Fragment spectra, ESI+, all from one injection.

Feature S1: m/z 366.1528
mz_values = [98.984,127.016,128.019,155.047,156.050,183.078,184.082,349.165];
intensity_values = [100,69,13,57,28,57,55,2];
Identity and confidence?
Ion formula probably C12H31O8P2+. What was isolated is the M+1 isotope of that ion. Estimated probability 0.88. Observed at 5.4 min.

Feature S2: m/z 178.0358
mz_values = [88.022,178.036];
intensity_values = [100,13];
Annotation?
Likely formula C6H11NOS2 ([M+H]+, ion C6H12NOS2+). A better scan would help confirm this. Estimated probability 0.87. Observed at 5.4 min.

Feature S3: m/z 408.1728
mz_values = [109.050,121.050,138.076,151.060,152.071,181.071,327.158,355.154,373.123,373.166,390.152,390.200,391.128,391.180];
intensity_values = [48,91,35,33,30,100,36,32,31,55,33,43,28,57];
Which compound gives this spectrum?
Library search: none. Formula: undetermined. Small ions: 152.071 C8H10NO2+, 151.060 C5H11O5+, 121.050 C4H9O4+, 109.050 C3H9O4+. Observed at 5.5 min.

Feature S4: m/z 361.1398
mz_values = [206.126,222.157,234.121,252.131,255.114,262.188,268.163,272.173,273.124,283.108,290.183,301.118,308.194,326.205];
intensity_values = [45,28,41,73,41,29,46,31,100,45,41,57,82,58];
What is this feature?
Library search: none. Formula: undetermined. Losses from the precursor: C2H4O2 to 301.118. Observed at 5.5 min.

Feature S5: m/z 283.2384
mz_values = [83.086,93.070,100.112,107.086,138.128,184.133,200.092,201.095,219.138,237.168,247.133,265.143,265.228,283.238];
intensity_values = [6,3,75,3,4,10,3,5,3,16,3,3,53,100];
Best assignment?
Composition C16H31N2O2+; not identified further. A better scan would help confirm this. Estimated probability 0.97. Observed at 5.5 min.

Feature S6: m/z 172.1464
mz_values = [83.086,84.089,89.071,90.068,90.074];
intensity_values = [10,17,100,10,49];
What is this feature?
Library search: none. Formula: undetermined. Small ions: 89.071 C3H9N2O+, 83.086 C6H11+. Observed at 5.6 min.

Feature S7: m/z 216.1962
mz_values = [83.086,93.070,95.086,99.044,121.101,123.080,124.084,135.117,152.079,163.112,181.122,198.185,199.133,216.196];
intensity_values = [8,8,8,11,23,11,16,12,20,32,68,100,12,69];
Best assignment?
Fragments: 198.185 C12H24NO+, 135.117 C10H15+, 121.101 C9H13+, 99.044 C5H7O2+. Likely formula C12H25NO2 ([M+H]+, ion C12H26NO2+). Observed at 5.6 min.

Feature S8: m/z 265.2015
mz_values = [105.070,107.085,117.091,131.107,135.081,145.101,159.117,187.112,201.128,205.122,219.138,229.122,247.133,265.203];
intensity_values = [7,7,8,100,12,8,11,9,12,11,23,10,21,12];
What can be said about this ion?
Ion formula probably C13H29O5+. This spectrum alone may not be enough to confirm it. Estimated probability 0.62. Observed at 5.7 min.
Possible structures for C13H28O5 [M+H]+ (probability): 1-[2-[2-(2-butoxyethoxy)ethoxy]ethoxy]propan-2-ol, CCCCOCCOCCOCCOCC(C)O 0.12 | 3-[2-[2-(2-butoxyethoxy)ethoxy]ethoxy]propan-1-ol, CCCCOCCOCCOCCOCCCO (in silico) 0.03 | not listed 0.85

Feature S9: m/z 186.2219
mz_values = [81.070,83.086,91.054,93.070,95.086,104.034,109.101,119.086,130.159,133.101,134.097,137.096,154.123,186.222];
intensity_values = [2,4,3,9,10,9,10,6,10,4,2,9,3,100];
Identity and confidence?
Main product ions: 130.159 C8H20N+, 83.086 C6H11+. Ion formula probably C12H28N+. Observed at 5.8 min.

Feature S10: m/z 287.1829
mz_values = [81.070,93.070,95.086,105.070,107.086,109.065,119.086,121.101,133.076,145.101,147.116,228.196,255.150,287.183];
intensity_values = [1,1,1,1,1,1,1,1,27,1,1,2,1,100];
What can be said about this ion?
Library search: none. Candidate ion formulas, none certain: C11H23N6O3+ (83% of fragment height). The first would be C11H22N6O3 as [M+H]+. Small ions: 133.076 C8H9N2+. Observed at 5.8 min.

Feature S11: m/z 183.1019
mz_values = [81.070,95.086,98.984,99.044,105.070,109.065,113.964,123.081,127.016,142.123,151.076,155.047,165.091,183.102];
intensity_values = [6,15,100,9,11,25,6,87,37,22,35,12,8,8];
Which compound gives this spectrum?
Composition C10H15O3+; not identified further. Estimated probability 0.99. Observed at 5.8 min.

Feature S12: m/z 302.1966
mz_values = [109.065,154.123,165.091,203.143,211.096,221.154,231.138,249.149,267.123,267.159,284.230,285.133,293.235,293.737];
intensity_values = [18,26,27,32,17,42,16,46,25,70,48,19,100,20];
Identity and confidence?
Fragment formulas: 267.159 C15H23O4+, 249.149 C15H21O3+, 221.154 C14H21O2+, 203.143 C14H19O+. Ion formula probably C15H28NO5+. Estimated probability 0.89. Observed at 5.9 min.

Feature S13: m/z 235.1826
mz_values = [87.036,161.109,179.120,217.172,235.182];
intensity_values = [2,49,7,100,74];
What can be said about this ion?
Likely formula C12H27O2P ([M+H]+, ion C12H28O2P+). Estimated probability 0.82. Observed at 6.0 min.

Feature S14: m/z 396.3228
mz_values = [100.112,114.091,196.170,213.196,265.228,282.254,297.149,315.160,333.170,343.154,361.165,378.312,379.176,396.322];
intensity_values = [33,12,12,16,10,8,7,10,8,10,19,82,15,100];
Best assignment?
Peaks explained: 378.312 C22H40N3O2+, 213.196 C12H25N2O+, 114.091 C6H12NO+, 100.112 C6H14N+. Likely formula C22H41N3O3 ([M+H]+, ion C22H42N3O3+). Estimated probability 0.84. Observed at 6.0 min.

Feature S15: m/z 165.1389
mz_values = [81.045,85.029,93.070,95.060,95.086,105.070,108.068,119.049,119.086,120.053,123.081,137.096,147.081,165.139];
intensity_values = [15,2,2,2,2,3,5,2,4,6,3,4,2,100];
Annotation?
Main product ions: 119.086 C9H11+, 81.045 C4H5N2+. Ion formula probably C10H17N2+. Estimated probability 0.79. Observed at 6.0 min.

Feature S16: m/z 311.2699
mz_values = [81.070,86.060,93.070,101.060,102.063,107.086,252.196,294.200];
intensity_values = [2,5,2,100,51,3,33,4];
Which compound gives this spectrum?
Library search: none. Formula: undetermined. Losses from the precursor: C3H9N to 252.196. Small ions: 101.060 C5H9O2+, 86.060 C4H8NO+. Observed at 6.2 min.

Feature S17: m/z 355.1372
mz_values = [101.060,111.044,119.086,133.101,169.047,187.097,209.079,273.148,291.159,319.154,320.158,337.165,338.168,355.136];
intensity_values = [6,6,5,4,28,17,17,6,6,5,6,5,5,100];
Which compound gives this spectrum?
Peaks explained: 209.079 C9H14NaO4+, 187.097 C9H15O4+, 169.047 C6H10NaO4+, 101.060 C5H9O2+. Tentatively 6-[2-(5-carboxypentanoyloxy)propoxy]-6-oxohexanoic acid, CC(COC(=O)CCCCC(=O)O)OC(=O)CCCCC(=O)O or a related isomer (C15H24O8, [M+Na]+). Estimated probability 0.50. Observed at 6.2 min.
Possible structures for C15H24O8 [M+Na]+ (probability): 6-[2-(5-carboxypentanoyloxy)propoxy]-6-oxohexanoic acid, CC(COC(=O)CCCCC(=O)O)OC(=O)CCCCC(=O)O 0.33 | 6-[3-(5-carboxypentanoyloxy)propoxy]-6-oxohexanoic acid, O=C(O)CCCCC(=O)OCCCOC(=O)CCCCC(=O)O 0.05 | not listed 0.62

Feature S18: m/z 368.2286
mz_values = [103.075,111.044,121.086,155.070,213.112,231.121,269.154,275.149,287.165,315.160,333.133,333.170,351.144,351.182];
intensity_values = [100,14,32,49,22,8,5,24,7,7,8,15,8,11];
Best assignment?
Main product ions: 275.149 C13H23O6+, 155.070 C8H11O3+, 121.086 C5H13O3+, 111.044 C6H7O2+, 103.075 C5H11O2+. Tentatively bis[2-(2-methoxyethoxy)ethyl] hexanedioate, COCCOCCOC(=O)CCCCC(=O)OCCOCCOC or a related isomer (C16H30O8, [M+NH4]+). Estimated probability 0.51. Observed at 6.4 min.
Possible structures for C16H30O8 [M+NH4]+ (probability): bis[2-(2-methoxyethoxy)ethyl] hexanedioate, COCCOCCOC(=O)CCCCC(=O)OCCOCCOC 0.16 | not listed 0.84

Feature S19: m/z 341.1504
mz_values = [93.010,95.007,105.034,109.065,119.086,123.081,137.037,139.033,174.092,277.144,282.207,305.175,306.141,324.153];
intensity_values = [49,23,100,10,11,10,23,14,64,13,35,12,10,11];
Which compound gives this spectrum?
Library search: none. Formula: undetermined. Small ions: 123.081 C8H11O+, 119.086 C9H11+, 109.065 C7H9O+. Observed at 6.4 min.

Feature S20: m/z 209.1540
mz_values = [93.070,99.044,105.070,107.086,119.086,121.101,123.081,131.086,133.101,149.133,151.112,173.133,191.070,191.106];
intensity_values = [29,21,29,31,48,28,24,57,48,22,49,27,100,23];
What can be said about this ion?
Likely formula C13H20O2 ([M+H]+, ion C13H21O2+). Estimated probability 0.93. Observed at 6.4 min.
Possible structures for C13H20O2 [M+H]+ (probability): CC(=O)C=CC12OC1(C)CCCC2(C)C 0.09 | CC(=O)C=CC1C(C)=CC(O)CC1(C)C 0.03 | not listed 0.88

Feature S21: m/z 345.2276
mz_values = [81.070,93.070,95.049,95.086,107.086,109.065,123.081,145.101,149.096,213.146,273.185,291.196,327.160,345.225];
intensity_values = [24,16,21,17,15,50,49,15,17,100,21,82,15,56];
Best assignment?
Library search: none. Formula: undetermined. Losses from the precursor: 3 H2O to 291.196. Small ions: 145.101 C11H13+, 123.081 C8H11O+, 109.065 C7H9O+, 107.086 C8H11+, 95.086 C7H11+, 95.049 C6H7O+, 93.070 C7H9+, 81.070 C6H9+. Observed at 6.5 min.

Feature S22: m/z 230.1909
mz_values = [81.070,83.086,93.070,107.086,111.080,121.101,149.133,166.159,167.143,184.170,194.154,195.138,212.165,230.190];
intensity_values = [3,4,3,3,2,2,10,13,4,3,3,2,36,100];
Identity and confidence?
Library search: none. Formula: undetermined. Small ions: 149.133 C11H17+, 121.101 C9H13+, 107.086 C8H11+, 93.070 C7H9+, 83.086 C6H11+, 81.070 C6H9+. Observed at 6.6 min.

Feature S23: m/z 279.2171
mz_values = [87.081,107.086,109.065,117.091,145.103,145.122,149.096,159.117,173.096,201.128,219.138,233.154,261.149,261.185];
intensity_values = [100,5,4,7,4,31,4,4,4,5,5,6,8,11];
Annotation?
Fragments: 145.122 C8H17O2+, 117.091 C6H13O2+, 87.081 C5H11O+. Tentatively CCOCC(C)OCC(C)OCC(C)OCC(C)O or a related isomer (C14H30O5, [M+H]+). Class: Organooxygen compounds. Estimated probability 0.50. Observed at 6.6 min.
Possible structures for C14H30O5 [M+H]+ (probability): CCOCC(C)OCC(C)OCC(C)OCC(C)O 0.37 | 2-[2-[2-(2-ethoxypropoxy)propoxy]propoxy]propan-1-ol, CCOC(C)COC(C)COC(C)COC(C)CO 0.11 | not listed 0.52

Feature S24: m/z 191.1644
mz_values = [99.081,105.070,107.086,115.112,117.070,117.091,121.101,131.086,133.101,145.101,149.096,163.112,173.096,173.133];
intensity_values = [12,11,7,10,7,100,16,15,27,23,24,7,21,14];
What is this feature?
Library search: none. Candidate ion formulas, none certain: C10H23O3+ (46% of fragment height). Small ions: 117.091 C6H13O2+, 115.112 C7H15O+. Observed at 6.7 min.

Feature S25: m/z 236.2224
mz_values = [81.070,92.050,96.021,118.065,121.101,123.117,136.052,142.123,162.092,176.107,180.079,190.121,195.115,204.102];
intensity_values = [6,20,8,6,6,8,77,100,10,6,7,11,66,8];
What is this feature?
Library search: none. Formula: undetermined. Observed at 6.7 min.

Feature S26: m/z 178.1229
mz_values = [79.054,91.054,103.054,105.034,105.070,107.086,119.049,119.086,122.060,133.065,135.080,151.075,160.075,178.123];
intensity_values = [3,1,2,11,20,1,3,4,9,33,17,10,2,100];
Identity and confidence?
Likely formula C11H15NO ([M+H]+, ion C11H16NO+). Estimated probability 0.86. Observed at 7.3 min.

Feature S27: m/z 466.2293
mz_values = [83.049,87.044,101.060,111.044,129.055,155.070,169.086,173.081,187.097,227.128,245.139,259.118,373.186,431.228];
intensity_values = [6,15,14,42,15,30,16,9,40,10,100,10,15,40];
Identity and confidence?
Ion formula probably C20H36NO11+. Estimated probability 0.68. Observed at 7.3 min.
Possible structures for C20H32O11 [M+NH4]+ (probability): CC(O)CC(=O)OC(C)CC(=O)OC(C)CC(=O)OC(C)CC(=O)OC(C)CC(=O)O 0.36 | not listed 0.64

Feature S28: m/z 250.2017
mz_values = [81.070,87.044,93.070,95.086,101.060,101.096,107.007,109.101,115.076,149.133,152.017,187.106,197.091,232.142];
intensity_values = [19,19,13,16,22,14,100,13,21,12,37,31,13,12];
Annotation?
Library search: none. Formula: undetermined. Small ions: 101.096 C6H13O+. Observed at 7.3 min.

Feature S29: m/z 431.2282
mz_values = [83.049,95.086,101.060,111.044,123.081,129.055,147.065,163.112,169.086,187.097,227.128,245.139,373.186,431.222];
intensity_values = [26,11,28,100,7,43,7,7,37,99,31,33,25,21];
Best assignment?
Peaks explained: 187.097 C9H15O4+, 169.086 C9H13O3+, 129.055 C6H9O3+, 111.044 C6H7O2+. Likely formula C21H34O9 ([M+H]+, ion C21H35O9+). Estimated probability 0.84. Observed at 7.4 min.

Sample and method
Source given for the study: environmental samples
Acquired on: Q Exactive
Preparation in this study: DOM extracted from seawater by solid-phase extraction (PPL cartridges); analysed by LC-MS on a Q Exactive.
Extract: solid-phase extraction (PPL)
Setting: coral reef
Material: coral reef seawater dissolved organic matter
Method: Q Exactive LC-MS
Data set: DOM - Curacao Coral Reef
